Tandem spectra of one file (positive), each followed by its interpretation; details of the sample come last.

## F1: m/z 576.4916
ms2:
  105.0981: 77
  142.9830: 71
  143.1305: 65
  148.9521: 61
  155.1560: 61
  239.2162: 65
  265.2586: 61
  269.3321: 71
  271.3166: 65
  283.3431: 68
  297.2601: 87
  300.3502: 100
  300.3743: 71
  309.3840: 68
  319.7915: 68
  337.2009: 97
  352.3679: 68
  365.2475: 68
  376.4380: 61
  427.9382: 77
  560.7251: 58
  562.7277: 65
Ion formula C34H67NNaO4+; adduct and structure open. Another ion of the same compound would help confirm this. RT 9.8 min.

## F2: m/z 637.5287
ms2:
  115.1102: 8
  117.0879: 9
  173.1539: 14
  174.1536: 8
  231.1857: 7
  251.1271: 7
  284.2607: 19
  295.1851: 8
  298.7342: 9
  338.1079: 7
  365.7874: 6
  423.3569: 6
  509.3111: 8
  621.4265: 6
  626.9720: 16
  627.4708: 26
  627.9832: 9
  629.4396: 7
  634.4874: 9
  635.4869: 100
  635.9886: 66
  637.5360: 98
Best ion formula, uncertain: C39H71O6+. What was isolated is the M+2 isotope of that ion. RT 9.2 min.

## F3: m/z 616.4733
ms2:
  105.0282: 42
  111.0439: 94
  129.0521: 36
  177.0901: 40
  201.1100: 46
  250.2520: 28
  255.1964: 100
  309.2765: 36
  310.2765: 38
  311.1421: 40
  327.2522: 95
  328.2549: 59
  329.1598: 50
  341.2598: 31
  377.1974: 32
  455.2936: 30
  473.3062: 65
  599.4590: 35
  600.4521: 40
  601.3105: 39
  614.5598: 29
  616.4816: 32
Best ion formula, uncertain: C34H66NO8+. This scan alone may not settle the call. RT 9.1 min.

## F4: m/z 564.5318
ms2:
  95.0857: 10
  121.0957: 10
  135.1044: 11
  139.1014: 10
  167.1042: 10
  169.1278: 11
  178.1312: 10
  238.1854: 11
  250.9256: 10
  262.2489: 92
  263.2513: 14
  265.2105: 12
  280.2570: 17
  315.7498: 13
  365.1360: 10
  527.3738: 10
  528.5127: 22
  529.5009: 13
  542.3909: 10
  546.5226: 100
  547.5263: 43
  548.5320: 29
Likely formula C36H69NO3 ([M+H]+, ion C36H70NO3+). Estimated probability 0.80. RT 9.4 min.
Peak formulas, by exact mass: 546.5226 = C36H68NO2+ (H2O lost); 529.5009 = C36H65O2+ (H2O + NH3 lost); 528.5127 = C36H66NO+ (2 H2O lost); 262.2489 = C18H32N+; 167.1042 = C10H15O2+; 95.0857 = C7H11+

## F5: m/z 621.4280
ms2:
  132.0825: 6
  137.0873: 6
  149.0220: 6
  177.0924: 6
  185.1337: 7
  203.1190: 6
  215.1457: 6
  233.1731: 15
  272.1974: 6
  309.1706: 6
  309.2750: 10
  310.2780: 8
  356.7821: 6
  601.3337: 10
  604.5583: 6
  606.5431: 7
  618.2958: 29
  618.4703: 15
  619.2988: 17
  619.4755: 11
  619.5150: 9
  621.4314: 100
Ion formula C34H62NaO8+; adduct and structure open. Another ion of the same compound would help confirm this. RT 9.0 min.

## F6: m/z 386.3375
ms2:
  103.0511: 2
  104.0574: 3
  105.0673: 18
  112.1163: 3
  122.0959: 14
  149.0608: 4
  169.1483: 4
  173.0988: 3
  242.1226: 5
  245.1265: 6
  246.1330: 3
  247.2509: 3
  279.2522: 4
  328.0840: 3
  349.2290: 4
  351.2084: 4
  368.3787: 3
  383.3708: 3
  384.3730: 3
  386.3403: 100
Best ion formula, uncertain: C26H44NO+. This scan alone may not settle the call. RT 8.3 min.

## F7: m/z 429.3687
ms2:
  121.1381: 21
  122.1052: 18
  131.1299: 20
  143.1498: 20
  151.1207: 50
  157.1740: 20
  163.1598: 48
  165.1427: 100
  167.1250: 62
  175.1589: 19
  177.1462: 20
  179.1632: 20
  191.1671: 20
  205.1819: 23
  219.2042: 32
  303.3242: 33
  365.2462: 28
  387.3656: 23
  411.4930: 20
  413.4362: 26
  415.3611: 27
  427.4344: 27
Best ion formula, uncertain: C29H49O2+. This scan alone may not settle the call. Much of the strong signal is not assigned to this ion. RT 9.4 min.

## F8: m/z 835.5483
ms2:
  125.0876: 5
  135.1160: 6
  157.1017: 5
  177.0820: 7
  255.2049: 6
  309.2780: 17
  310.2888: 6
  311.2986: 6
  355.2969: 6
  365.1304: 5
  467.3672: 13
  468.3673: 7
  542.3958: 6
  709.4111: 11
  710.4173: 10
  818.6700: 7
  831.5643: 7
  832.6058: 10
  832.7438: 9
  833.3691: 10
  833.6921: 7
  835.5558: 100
Best ion formula, uncertain: C45H80NaO12+. Another ion of the same compound would help confirm this. Estimated probability 0.71. RT 9.3 min.
Peak formulas, by exact mass: 835.5558 = C45H80NaO12+ (precursor); 709.4111 = C36H62NaO12+; 157.1017 = C12H13+; 135.1160 = C10H15+

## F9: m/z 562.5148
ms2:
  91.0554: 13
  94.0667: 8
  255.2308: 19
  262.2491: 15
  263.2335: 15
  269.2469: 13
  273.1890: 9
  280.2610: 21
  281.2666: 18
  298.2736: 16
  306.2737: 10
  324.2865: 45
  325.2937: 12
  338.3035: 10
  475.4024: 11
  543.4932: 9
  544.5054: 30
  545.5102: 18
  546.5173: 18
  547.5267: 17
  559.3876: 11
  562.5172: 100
Likely the lipid Cer 36:3;O2 (C36H67NO3, [M+H]+). This scan alone may not settle the call. Estimated probability 0.70. RT 9.2 min.
Peak formulas, by exact mass: 562.5172 = C36H68NO3+ (precursor); 544.5054 = C36H66NO2+ (H2O lost); 338.3035 = C21H40NO2+; 324.2865 = C20H38NO2+; 298.2736 = C18H36NO2+; 280.2610 = C18H34NO+; 269.2469 = C17H33O2+; 263.2335 = C18H31O+; 262.2491 = C18H32N+; 255.2308 = C16H31O2+; 91.0554 = C7H7+

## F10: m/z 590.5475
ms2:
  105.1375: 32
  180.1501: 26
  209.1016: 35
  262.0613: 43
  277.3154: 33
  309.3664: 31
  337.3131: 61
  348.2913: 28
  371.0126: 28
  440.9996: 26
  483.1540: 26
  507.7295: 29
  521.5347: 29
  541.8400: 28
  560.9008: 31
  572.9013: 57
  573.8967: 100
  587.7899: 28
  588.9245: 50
Best ion formula, uncertain: C38H72NO3+. Another ion of the same compound would help confirm this. Much of the strong signal is not assigned to this ion. RT 9.6 min.

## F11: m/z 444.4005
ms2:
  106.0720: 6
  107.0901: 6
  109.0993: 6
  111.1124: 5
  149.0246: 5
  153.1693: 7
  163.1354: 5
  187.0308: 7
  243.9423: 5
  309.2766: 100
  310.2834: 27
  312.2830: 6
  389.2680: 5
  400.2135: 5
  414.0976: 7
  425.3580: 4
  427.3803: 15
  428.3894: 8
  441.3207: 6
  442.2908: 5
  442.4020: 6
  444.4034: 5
Ion formula C26H54NO4+; adduct and structure open. This scan alone may not settle the call. Much of the strong signal is not assigned to this ion. RT 9.2 min.

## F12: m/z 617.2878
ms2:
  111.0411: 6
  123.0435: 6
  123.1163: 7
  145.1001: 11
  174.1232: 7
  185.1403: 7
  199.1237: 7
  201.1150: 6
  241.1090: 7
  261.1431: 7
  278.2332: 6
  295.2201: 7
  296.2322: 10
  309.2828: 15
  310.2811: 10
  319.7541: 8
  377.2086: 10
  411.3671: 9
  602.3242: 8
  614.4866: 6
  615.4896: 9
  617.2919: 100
Best ion formula, uncertain: C31H46NaO11+. Another ion of the same compound would help confirm this. RT 8.8 min.

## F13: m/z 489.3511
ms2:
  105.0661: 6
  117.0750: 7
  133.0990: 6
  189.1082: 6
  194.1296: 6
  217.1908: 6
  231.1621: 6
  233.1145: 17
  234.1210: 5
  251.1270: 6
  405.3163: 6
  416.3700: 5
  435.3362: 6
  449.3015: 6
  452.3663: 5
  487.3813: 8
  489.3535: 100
Best ion formula, uncertain: C28H50NaO5+. Another ion of the same compound would help confirm this. RT 8.4 min.

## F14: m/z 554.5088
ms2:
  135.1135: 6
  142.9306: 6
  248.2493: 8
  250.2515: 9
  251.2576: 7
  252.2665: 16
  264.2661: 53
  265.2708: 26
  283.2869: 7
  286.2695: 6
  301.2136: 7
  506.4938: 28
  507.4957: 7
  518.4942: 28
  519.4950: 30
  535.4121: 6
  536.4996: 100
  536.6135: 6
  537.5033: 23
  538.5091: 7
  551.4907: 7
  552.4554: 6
Likely the lipid Cer 34:1;O3 (C34H67NO4, [M+H]+). Estimated probability 0.75. RT 9.8 min.
Peak formulas, by exact mass: 536.4996 = C34H66NO3+ (H2O lost); 518.4942 = C34H64NO2+ (2 H2O lost); 506.4938 = C33H64NO2+ (CH4O2 lost); 286.2695 = C17H36NO2+; 264.2661 = C18H34N+; 252.2665 = C17H34N+; 250.2515 = C17H32N+

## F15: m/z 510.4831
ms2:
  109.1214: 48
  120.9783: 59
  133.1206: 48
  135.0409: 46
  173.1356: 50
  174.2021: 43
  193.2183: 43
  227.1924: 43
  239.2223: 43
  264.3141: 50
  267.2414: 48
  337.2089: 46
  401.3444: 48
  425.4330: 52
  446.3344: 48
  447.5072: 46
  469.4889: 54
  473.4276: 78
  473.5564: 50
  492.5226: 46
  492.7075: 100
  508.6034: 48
Best ion formula, uncertain: C32H64NO3+. This scan alone may not settle the call. Much of the strong signal is not assigned to this ion. RT 9.5 min.

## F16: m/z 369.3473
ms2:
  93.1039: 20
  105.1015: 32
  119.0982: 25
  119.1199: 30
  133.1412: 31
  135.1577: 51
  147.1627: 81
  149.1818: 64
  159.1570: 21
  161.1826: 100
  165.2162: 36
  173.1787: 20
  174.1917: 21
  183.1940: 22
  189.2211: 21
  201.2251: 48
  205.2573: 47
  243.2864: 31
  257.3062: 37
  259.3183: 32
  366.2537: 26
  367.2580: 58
Best ion formula, uncertain: C27H45+. This scan alone may not settle the call. Much of the strong signal is not assigned to this ion. RT 9.8 min.

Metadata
Species: Homo sapiens
Instrument: maXis
Study design: Skin swabs from two human subjects were collected over a grid of body sites and time points to map molecules across the skin surface. Beauty products, chemical standards, cosmetic ingredients, human cells and microbe extracts were run as references for molecular networking.
This injection: material: skin swab
Dataset: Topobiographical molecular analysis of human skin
